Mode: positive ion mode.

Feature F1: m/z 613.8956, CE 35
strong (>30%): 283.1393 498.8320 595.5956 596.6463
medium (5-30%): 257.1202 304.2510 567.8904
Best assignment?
Reads as inorganic or metal-containing ion. The spectrum may be mixed. Retention 1774 s.

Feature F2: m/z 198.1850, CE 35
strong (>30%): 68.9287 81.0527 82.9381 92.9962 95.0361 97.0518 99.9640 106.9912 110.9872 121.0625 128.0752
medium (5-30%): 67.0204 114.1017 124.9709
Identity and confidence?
Best ion formula, uncertain: C12H24NO+. Much of the strong signal is not assigned to this ion. Retention 1778 s.

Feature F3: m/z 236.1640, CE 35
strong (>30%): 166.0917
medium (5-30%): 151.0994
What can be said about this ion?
Best ion formula, uncertain: C14H22NO2+. Much of the strong signal is not assigned to this ion. Retention 1847 s.

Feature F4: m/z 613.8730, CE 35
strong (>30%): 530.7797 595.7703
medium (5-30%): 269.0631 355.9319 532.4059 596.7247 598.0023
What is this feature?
Reads as inorganic or metal-containing ion. The spectrum may be mixed. Retention 1839 s.

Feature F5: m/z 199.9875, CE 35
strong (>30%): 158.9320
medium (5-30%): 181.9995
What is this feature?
Reads as inorganic or metal-containing ion. A better scan would help confirm this. The spectrum may be mixed. Retention 1917 s.

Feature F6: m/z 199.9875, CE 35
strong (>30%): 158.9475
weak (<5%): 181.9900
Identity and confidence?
Reads as inorganic or metal-containing ion. A better scan would help confirm this. Retention 1843 s.

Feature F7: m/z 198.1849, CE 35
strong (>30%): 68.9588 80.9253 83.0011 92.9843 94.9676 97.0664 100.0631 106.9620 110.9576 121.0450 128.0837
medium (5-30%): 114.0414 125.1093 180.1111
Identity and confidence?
Best ion formula, uncertain: C12H24NO+. Much of the strong signal is not assigned to this ion. Retention 1910 s.

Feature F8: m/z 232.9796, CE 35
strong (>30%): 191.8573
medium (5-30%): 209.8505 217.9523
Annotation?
Reads as inorganic or metal-containing ion. A better scan would help confirm this. Retention 1767 s.

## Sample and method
MS platform: LTQ-FT (Thermo Fisher Scientific)
Sample metadata: a blank or control run
Project: LC-MS analysis of parsley
Repository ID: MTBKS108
